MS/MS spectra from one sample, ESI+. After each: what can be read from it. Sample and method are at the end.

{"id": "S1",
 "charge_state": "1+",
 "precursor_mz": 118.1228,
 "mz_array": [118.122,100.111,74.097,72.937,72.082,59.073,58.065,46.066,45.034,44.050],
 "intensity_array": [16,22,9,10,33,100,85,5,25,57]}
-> [M+H]+ of C6H15NO, probably N,N-Diethylethanolamine, CCN(CC)CCO. Likely class: Organonitrogen compounds. Confidence 0.80.
Candidates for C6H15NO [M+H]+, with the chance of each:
  N,N-Diethylethanolamine, CCN(CC)CCO, p=0.80
  none of these, p=0.20
Annotated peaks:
  m/z 44.050 C2H6N+ loss of C4H10O
  m/z 45.034 C2H5O+ loss of C4H11N
  m/z 46.066 C2H8N+ loss of C4H8O
  m/z 58.065 C3H8N+ loss of C3H8O
  m/z 72.082 C4H10N+ loss of C2H6O
  m/z 74.097 C4H12N+ loss of C2H4O
  m/z 100.111 C6H14N+ loss of H2O
  m/z 118.122 precursor

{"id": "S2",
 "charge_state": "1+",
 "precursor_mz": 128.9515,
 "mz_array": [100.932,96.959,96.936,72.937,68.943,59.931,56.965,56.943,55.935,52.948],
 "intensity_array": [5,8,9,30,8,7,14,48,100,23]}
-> Likely inorganic or metal-containing ion. Confidence 0.80.

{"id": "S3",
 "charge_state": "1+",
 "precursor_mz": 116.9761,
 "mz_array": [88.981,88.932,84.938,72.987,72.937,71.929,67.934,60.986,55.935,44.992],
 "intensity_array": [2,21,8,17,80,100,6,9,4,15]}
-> Likely inorganic or metal-containing ion. Confidence 0.80.

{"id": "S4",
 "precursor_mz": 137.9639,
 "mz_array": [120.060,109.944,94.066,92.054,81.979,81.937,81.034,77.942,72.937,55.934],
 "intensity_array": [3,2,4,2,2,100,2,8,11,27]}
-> Likely inorganic or metal-containing ion. Confidence 0.80.

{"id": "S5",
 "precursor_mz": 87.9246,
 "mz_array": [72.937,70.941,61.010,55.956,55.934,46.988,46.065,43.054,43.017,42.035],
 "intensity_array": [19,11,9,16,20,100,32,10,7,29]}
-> No confident formula. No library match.

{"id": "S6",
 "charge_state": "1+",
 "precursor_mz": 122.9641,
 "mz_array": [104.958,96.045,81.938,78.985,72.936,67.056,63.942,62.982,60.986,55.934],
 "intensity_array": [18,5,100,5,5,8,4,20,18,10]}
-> Likely inorganic or metal-containing ion. Confidence 0.80.

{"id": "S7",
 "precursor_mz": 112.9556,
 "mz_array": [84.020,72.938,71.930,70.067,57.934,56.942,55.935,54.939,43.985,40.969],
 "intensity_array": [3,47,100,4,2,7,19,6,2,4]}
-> Likely inorganic or metal-containing ion. Confidence 0.80.

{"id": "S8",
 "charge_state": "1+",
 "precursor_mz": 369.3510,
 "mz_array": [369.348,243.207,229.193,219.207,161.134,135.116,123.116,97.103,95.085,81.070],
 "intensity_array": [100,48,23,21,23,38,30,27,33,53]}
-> The ion is C27H45+.

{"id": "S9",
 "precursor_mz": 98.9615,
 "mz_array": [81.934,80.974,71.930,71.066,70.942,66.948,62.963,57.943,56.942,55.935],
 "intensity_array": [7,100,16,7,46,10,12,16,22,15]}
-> Likely inorganic or metal-containing ion. Confidence 0.80.

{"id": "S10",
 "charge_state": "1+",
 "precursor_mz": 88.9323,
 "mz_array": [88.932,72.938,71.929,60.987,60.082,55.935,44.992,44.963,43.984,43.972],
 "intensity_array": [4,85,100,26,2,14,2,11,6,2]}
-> Likely inorganic or metal-containing ion. Confidence 0.80.

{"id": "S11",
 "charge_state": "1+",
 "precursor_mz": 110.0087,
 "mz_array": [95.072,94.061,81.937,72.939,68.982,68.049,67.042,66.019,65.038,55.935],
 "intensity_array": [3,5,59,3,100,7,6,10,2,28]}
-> Likely inorganic or metal-containing ion. Confidence 0.80.

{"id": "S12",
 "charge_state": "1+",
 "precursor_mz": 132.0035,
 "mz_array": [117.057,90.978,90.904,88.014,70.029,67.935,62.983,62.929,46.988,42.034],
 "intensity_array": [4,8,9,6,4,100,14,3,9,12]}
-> Likely inorganic or metal-containing ion. Confidence 0.80.

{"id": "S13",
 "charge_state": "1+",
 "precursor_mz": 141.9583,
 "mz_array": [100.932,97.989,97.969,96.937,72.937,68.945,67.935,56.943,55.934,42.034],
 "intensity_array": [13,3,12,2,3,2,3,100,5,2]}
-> Likely inorganic or metal-containing ion. Confidence 0.80.

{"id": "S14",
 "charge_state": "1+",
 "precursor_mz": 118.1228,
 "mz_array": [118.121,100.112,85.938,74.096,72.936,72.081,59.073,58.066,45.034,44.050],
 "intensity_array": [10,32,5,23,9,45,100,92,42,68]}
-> [M+H]+ of C6H15NO, probably N,N-Diethylethanolamine, CCN(CC)CCO. Confidence 0.80.
Candidates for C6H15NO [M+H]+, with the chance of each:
  N,N-Diethylethanolamine, CCN(CC)CCO, p=0.80
  none of these, p=0.20
Annotated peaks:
  m/z 44.050 C2H6N+ loss of C4H10O
  m/z 45.034 C2H5O+ loss of C4H11N
  m/z 58.066 C3H8N+ loss of C3H8O
  m/z 72.081 C4H10N+ loss of C2H6O
  m/z 74.096 C4H12N+ loss of C2H4O
  m/z 100.112 C6H14N+ loss of H2O
  m/z 118.121 precursor

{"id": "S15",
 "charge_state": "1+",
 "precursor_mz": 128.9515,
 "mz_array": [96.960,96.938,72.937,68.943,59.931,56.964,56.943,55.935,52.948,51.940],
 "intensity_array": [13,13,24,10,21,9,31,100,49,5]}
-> Likely inorganic or metal-containing ion. Confidence 0.80.

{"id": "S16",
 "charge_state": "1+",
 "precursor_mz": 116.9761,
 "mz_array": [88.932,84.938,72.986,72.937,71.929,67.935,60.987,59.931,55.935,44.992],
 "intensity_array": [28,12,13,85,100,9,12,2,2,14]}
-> Likely inorganic or metal-containing ion. Confidence 0.80.

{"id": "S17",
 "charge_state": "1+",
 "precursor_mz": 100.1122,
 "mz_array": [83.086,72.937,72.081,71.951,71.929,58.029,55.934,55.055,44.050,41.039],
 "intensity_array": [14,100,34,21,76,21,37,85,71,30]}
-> Ion C6H14N+, likely [M+H]+ of C6H13N; structure open. Some main peaks are unassigned, so the spectrum may be mixed.

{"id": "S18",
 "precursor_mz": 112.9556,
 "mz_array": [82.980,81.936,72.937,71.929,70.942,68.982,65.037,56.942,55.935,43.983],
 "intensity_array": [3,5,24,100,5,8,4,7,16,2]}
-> Likely inorganic or metal-containing ion. Confidence 0.80.

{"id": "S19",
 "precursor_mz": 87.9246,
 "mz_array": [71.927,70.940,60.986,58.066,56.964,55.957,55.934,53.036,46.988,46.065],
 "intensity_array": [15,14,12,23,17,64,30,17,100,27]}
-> Likely inorganic or metal-containing ion. Confidence 0.80.

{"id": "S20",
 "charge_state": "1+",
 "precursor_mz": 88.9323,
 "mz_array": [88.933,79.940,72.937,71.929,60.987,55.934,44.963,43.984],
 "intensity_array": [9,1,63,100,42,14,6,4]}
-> Likely inorganic or metal-containing ion. Confidence 0.80.

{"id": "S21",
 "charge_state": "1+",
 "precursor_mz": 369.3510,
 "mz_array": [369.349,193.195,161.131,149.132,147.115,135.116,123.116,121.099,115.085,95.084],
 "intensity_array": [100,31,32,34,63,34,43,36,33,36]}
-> Small ions: 161.131 C12H17+, 149.132 C11H17+, 135.116 C10H15+. No confident formula. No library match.

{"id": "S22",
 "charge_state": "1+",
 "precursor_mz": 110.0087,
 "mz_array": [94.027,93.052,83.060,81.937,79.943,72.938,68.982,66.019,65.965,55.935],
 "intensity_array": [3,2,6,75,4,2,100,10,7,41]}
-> Likely inorganic or metal-containing ion. Confidence 0.80.

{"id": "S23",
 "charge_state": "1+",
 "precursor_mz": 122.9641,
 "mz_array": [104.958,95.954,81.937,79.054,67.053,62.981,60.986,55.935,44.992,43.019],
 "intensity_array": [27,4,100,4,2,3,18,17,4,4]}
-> Likely inorganic or metal-containing ion. Confidence 0.80.

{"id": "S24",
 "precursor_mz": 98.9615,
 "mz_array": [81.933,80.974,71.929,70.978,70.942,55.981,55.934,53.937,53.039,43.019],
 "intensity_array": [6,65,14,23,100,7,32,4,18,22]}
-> Likely inorganic or metal-containing ion. Confidence 0.80.

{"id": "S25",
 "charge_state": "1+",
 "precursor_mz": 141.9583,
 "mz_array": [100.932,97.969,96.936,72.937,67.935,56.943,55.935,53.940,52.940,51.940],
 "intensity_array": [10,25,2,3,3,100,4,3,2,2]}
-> Likely inorganic or metal-containing ion. Confidence 0.80.

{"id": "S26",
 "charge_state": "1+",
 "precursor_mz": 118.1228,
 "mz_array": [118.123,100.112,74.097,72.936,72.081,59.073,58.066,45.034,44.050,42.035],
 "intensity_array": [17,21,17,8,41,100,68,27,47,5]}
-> [M+H]+ of C6H15NO, probably N,N-Diethylethanolamine, CCN(CC)CCO. Confidence 0.80.
Candidates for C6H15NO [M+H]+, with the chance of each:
  N,N-Diethylethanolamine, CCN(CC)CCO, p=0.80
  none of these, p=0.20
Annotated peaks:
  m/z 42.035 C2H4N+ loss of C4H12O
  m/z 44.050 C2H6N+ loss of C4H10O
  m/z 45.034 C2H5O+ loss of C4H11N
  m/z 58.066 C3H8N+ loss of C3H8O
  m/z 72.081 C4H10N+ loss of C2H6O
  m/z 74.097 C4H12N+ loss of C2H4O
  m/z 100.112 C6H14N+ loss of H2O
  m/z 118.123 precursor

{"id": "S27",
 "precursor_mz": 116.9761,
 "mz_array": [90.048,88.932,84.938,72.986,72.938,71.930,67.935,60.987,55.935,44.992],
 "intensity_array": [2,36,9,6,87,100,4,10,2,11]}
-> Likely inorganic or metal-containing ion. Confidence 0.80.

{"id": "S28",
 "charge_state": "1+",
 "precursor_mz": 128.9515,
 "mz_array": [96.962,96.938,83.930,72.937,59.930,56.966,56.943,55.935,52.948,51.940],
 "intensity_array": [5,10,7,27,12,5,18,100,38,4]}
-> Likely inorganic or metal-containing ion. Confidence 0.80.

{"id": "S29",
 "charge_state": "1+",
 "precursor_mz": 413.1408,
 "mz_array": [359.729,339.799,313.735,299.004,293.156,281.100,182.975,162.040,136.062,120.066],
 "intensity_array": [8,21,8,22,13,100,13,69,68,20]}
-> [M+H]+ of C15H20N6O8, probably N6-Threonylcarbamoyladenosine, CC(O)C(NC(=O)Nc1ncnc2c1ncn2C1OC(CO)C(O)C1O)C(=O)O. Confidence 0.73.
Candidates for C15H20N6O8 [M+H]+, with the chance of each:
  N6-Threonylcarbamoyladenosine, CC(O)C(NC(=O)Nc1ncnc2c1ncn2C1OC(CO)C(O)C1O)C(=O)O, p=0.73
  none of these, p=0.27
Annotated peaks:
  m/z 120.066 C4H10NO3+ (piece *NC(C(=O)O)C(C)O)
  m/z 136.062 C5H6N5+ protonated adenine
  m/z 281.100 C10H13N6O4+ (piece *n1cnc2c(NC(=O)NC(C(=O)O)C(C)O)ncnc21)

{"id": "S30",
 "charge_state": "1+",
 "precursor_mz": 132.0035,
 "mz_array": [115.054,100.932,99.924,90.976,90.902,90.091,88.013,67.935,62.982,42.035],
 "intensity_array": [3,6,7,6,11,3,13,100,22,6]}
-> Likely inorganic or metal-containing ion. Confidence 0.80.

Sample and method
Sample origin: Homo sapiens
Instrument: 6545 Q-TOF LC/MS
Title: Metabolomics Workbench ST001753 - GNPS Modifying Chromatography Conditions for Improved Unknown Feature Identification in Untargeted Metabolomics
